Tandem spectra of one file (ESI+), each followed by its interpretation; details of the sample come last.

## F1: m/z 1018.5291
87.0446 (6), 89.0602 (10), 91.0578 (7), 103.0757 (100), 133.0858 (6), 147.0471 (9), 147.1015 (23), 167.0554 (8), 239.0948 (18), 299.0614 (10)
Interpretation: By mass alone: 89.0602 C4H9O2+, 87.0446 C4H7O2+. Eluted at 9.6 min.

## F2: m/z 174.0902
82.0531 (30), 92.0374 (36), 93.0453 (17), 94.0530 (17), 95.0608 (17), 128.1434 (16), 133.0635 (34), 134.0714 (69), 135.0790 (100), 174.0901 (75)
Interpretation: Not annotated. Eluted at 9.8 min.

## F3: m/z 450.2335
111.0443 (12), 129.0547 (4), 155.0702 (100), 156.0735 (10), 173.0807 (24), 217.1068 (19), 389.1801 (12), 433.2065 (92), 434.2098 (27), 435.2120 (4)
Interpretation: [M+NH4]+ of C20H32O10, probably 1,4,7,14,17,20-hexaoxacyclohexacosane-8,13,21,26-tetrone, O=C1CCCCC(=O)OCCOCCOC(=O)CCCCC(=O)OCCOCCO1. Eluted at 9.9 min.
Peak assignments: 433.2065: C20H33O10+; 389.1801: C18H29O9+; 217.1068: C10H17O5+; 173.0807: C8H13O4+; 111.0443: C6H7O2+
Chance of each structure for C20H32O10 [M+NH4]+: 1,4,7,14,17,20-hexaoxacyclohexacosane-8,13,21,26-tetrone, O=C1CCCCC(=O)OCCOCCOC(=O)CCCCC(=O)OCCOCCO1, p=0.74; something else, p=0.26

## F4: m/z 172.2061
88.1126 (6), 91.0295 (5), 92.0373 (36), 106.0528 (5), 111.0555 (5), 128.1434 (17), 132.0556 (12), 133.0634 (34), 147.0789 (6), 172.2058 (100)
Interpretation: Best ion formula, uncertain: C11H26N+. The call may need more than this one scan. Eluted at 10.1 min.

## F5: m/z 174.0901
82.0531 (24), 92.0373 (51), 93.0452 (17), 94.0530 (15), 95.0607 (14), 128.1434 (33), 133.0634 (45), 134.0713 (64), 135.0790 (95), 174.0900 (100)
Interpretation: No annotation. Eluted at 10.3 min.

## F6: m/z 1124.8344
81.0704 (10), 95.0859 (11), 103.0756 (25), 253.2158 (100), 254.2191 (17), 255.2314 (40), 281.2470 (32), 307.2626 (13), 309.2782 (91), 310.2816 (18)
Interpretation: By mass alone: 95.0859 C7H11+, 81.0704 C6H9+. Eluted at 10.4 min.

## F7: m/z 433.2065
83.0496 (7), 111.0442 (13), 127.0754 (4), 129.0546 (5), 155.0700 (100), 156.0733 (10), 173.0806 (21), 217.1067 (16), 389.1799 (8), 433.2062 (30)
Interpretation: [M+H]+ of C20H32O10; best candidate, uncertain: 1,4,7,14,17,20-hexaoxacyclohexacosane-8,13,21,26-tetrone, O=C1CCCCC(=O)OCCOCCOC(=O)CCCCC(=O)OCCOCCO1. Class: Carboxylic acids and derivatives. Eluted at 10.5 min.
Peak assignments: 433.2062: C20H33O10+ precursor; 389.1799: C18H29O9+; 217.1067: C10H17O5+; 173.0806: C8H13O4+; 129.0546: C6H9O3+; 127.0754: C7H11O2+; 111.0442: C6H7O2+; 83.0496: C5H7O+
Chance of each structure for C20H32O10 [M+H]+: 1,4,7,14,17,20-hexaoxacyclohexacosane-8,13,21,26-tetrone, O=C1CCCCC(=O)OCCOCCOC(=O)CCCCC(=O)OCCOCCO1, p=0.67; something else, p=0.33

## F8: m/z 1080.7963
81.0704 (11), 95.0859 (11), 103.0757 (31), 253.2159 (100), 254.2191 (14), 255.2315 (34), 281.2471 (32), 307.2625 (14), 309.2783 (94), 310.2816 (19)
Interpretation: By mass alone: 95.0859 C7H11+, 81.0704 C6H9+. Eluted at 10.5 min.

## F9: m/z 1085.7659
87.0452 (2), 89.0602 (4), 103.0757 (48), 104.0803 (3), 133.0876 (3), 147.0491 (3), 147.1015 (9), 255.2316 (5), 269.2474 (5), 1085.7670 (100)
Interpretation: By mass alone: 89.0602 C4H9O2+, 87.0452 C4H7O2+. Eluted at 10.5 min.

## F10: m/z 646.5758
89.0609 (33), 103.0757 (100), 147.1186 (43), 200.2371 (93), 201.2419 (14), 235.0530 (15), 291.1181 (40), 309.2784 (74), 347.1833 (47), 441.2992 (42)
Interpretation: Best ion formula, uncertain: C41H76NO4+. This scan alone may not settle the call. Eluted at 10.5 min.
Peak assignments: 309.2784: C20H37O2+; 200.2371: C13H30N+; 147.1186: C11H15+; 103.0757: C5H11O2+

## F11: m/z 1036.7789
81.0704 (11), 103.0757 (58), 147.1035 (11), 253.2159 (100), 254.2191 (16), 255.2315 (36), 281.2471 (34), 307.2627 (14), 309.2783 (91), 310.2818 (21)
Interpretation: By mass alone: 81.0704 C6H9+. Eluted at 10.5 min.

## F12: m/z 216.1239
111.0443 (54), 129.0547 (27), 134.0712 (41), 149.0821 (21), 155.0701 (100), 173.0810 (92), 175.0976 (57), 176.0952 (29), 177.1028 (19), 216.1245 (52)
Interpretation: Best ion formula, uncertain: C9H15N5Na+. Another ion of the same compound would help confirm this. Eluted at 10.6 min.
Peak assignments: 216.1245: C9H15N5Na+ precursor; 175.0976: C9H11N4+; 173.0810: C7H10N4Na+; 149.0821: C7H9N4+; 134.0712: C7H8N3+

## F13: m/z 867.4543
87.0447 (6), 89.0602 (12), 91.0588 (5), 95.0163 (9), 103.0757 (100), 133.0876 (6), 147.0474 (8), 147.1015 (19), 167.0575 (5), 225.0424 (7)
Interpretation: By mass alone: 89.0602 C4H9O2+, 87.0447 C4H7O2+. Eluted at 10.6 min.

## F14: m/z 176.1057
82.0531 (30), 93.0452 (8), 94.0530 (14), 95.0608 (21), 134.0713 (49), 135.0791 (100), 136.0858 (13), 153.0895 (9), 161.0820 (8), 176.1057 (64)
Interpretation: Best ion formula, uncertain: C11H14NO+. This scan alone may not settle the call. Eluted at 10.6 min.

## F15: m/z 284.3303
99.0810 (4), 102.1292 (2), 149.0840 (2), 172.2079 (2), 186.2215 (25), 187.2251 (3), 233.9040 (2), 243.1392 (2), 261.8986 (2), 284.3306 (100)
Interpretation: Best ion formula, uncertain: C19H42N+. This scan alone may not settle the call. Eluted at 10.6 min.
Peak assignments: 284.3306: C19H42N+ precursor; 186.2215: C12H28N+; 172.2079: C11H26N+; 102.1292: C6H16N+

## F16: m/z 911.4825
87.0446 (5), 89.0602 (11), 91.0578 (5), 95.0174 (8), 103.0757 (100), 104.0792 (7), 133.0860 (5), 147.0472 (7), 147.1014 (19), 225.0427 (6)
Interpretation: By mass alone: 89.0602 C4H9O2+, 87.0446 C4H7O2+. Eluted at 10.6 min.

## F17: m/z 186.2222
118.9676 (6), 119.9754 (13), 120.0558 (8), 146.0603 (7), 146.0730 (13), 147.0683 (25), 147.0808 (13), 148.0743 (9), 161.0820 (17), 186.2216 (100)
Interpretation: Best ion formula, uncertain: C12H28N+. Possibly formed in the source. Eluted at 10.7 min.

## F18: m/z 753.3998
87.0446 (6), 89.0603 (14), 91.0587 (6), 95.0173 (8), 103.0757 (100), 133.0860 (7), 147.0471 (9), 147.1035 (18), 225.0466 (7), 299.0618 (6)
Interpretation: By mass alone: 89.0603 C4H9O2+, 87.0446 C4H7O2+. Eluted at 10.7 min.

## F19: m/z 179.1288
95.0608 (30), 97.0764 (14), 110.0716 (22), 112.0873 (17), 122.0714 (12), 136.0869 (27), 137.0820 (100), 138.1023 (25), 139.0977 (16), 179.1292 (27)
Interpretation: Composition C9H15N4+; not identified further. This scan alone may not settle the call. Eluted at 10.7 min.
Peak assignments: 179.1292: C9H15N4+ precursor; 139.0977: C6H11N4+; 138.1023: C7H12N3+; 137.0820: C6H9N4+; 136.0869: C7H10N3+; 122.0714: C6H8N3+; 112.0873: C5H10N3+; 110.0716: C5H8N3+; 97.0764: C5H9N2+; 95.0608: C5H7N2+

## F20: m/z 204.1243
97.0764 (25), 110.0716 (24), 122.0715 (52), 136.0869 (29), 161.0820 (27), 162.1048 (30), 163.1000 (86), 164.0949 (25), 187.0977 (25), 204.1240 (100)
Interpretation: Composition C10H14N5+; not identified further. Eluted at 10.7 min.
Peak assignments: 204.1240: C10H14N5+ precursor; 187.0977: C10H11N4+; 164.0949: C7H10N5+; 161.0820: C8H9N4+; 136.0869: C7H10N3+; 122.0715: C6H8N3+; 110.0716: C5H8N3+; 97.0764: C5H9N2+

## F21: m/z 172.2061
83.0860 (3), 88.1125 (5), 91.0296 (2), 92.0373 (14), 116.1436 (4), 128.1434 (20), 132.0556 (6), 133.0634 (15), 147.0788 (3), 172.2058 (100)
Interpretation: Best ion formula, uncertain: C11H26N+. This scan alone may not settle the call. Eluted at 10.7 min.

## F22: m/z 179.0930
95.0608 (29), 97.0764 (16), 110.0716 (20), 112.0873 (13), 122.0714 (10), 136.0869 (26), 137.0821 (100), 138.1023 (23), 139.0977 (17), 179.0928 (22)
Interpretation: C8H11N4O+; most likely C8H10N4O as [M+H]+. No structure assigned. Eluted at 10.8 min.
Peak assignments: 179.0928: C8H11N4O+ precursor; 137.0821: C6H9N4+; 136.0869: C7H10N3+; 122.0714: C6H8N3+; 112.0873: C5H10N3+; 110.0716: C5H8N3+; 97.0764: C5H9N2+; 95.0608: C5H7N2+

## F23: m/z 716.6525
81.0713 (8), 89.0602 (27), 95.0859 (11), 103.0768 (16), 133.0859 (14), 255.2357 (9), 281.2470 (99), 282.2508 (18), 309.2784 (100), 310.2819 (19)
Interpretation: By mass alone: 103.0768 C5H11O2+, 95.0859 C7H11+, 89.0602 C4H9O2+, 81.0713 C6H9+. Possible markers: 89.0602 (polyethylene glycol unit). Eluted at 10.8 min.

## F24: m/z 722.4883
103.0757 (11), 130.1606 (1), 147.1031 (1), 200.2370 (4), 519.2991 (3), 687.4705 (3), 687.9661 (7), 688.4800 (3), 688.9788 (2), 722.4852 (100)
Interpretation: By mass alone: 130.1606 C8H20N+. Eluted at 10.8 min.

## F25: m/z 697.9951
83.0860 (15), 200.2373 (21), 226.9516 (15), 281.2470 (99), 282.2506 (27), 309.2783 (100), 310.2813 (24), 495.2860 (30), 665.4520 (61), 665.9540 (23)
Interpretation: By mass alone: 83.0860 C6H11+. Eluted at 10.8 min.

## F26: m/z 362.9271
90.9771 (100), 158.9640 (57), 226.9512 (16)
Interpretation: Likely inorganic or metal-containing ion. Eluted at 10.8 min.

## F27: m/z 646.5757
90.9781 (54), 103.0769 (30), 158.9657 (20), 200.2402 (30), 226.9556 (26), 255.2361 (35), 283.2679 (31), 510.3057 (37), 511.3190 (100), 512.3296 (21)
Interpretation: Likely inorganic or metal-containing ion. This scan alone may not settle the call. Eluted at 10.8 min.

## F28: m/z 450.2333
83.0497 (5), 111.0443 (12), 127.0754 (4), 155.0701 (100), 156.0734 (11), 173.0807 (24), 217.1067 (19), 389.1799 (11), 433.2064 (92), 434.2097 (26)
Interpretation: [M+NH4]+ of C20H32O10, probably 1,4,7,14,17,20-hexaoxacyclohexacosane-8,13,21,26-tetrone, O=C1CCCCC(=O)OCCOCCOC(=O)CCCCC(=O)OCCOCCO1. Eluted at 10.8 min.
Peak assignments: 433.2064: C20H33O10+; 389.1799: C18H29O9+; 217.1067: C10H17O5+; 173.0807: C8H13O4+; 127.0754: C7H11O2+; 111.0443: C6H7O2+; 83.0497: C5H7O+
Chance of each structure for C20H32O10 [M+NH4]+: 1,4,7,14,17,20-hexaoxacyclohexacosane-8,13,21,26-tetrone, O=C1CCCCC(=O)OCCOCCOC(=O)CCCCC(=O)OCCOCCO1, p=0.74; something else, p=0.26

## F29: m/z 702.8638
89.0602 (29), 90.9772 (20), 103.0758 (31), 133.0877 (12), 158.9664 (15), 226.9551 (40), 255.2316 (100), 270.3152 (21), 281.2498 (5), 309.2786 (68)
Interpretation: By mass alone: 89.0602 C4H9O2+. Possible markers: 89.0602 (polyethylene glycol unit). Eluted at 10.9 min.

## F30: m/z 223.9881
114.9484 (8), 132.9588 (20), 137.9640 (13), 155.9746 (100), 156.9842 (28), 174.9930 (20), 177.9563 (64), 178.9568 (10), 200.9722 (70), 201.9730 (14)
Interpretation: Likely inorganic or metal-containing ion. Eluted at 10.9 min.

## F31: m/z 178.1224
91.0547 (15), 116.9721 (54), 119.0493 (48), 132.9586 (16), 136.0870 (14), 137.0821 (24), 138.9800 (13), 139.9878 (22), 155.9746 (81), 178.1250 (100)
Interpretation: Mass differences fit C3H9N to 119.0493. By mass alone: 91.0547 C7H7+. Possible markers: 91.0547 (benzyl or tropylium). Eluted at 10.9 min.

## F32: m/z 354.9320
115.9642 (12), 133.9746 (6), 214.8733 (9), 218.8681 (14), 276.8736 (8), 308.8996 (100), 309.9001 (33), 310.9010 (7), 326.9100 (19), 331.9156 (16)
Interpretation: Likely inorganic or metal-containing ion. Eluted at 10.9 min.

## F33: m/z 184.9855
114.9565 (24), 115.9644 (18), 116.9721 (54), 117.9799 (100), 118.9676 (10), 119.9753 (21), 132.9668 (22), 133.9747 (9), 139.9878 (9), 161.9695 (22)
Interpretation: Likely inorganic or metal-containing ion. Eluted at 10.9 min.

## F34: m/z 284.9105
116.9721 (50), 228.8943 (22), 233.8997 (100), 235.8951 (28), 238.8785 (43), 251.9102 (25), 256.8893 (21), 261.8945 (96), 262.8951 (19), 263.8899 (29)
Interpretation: Likely inorganic or metal-containing ion. Eluted at 10.9 min.

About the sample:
Organism or sample type: Homo sapiens
Acquired on: Q Exactive
Study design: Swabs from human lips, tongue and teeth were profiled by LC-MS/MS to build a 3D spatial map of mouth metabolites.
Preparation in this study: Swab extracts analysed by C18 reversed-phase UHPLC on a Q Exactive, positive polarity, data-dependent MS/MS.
Method: C18 RP-UHPLC, Q Exactive, positive mode
Material: mouth swab
Title: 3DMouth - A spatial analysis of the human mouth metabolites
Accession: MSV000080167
